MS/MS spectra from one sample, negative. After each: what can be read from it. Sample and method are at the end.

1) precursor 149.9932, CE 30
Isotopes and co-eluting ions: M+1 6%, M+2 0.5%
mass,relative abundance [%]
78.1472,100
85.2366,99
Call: Ion formula probably C5N3O3-. This scan alone may not settle the call. Much of the strong signal is not assigned to this ion. RT 31 s.

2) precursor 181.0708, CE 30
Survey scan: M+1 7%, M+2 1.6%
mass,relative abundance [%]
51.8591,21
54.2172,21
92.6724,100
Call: Composition C6H13O6-; not identified further. This scan alone may not settle the call. Much of the strong signal is not assigned to this ion. RT 31 s.

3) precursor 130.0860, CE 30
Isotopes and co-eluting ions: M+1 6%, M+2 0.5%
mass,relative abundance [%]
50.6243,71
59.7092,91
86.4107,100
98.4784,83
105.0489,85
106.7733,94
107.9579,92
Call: Composition C6H12NO2-; not identified further. This scan alone may not settle the call. Much of the strong signal is not assigned to this ion. RT 32 s.

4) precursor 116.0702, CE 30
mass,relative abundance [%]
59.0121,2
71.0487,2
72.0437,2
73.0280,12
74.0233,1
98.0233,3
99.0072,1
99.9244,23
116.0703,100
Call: Composition C5H10NO2-; not identified further. RT 33 s.

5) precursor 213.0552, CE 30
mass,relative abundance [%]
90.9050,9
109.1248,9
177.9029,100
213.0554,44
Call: Ion formula probably C13H9O3-. This scan alone may not settle the call. Much of the strong signal is not assigned to this ion. The spectrum may be mixed. RT 33 s.

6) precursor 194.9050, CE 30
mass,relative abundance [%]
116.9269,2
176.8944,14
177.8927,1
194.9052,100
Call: Likely inorganic or metal-containing ion. Confidence 0.80. RT 34 s.

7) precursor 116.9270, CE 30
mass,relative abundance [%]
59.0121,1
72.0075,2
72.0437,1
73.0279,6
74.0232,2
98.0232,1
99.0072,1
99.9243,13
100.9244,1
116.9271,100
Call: No formula scored well. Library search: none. RT 34 s.

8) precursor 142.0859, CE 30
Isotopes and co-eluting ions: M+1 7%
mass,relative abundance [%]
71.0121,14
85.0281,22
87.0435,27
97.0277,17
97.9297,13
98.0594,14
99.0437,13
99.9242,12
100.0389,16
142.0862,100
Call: Ion formula probably C7H12NO2-. Confidence 0.89. RT 34 s.
Peak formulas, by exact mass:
71.0121 C3H3O2- loss of C4H9N
85.0281 C4H5O2- loss of C3H7N
87.0435 C4H7O2- loss of C3H5N
97.0277 C5H5O2- loss of C2H7N
98.0594 C5H8NO- loss of C2H4O
99.0437 C5H7O2- loss of C2H5N
100.0389 C4H6NO2- loss of C3H6
142.0862 precursor

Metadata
Sample origin: Mus musculus
Mass spectrometer: Thermo Q Exactive Orbitrap
Strain: C57BL/6
Method: negative mode
Treatment: unilateral ischemia-reperfusion (UIR)
Time: day 21 after surgery
Material: kidney
Sample metadata: surgery: UIR
Dataset: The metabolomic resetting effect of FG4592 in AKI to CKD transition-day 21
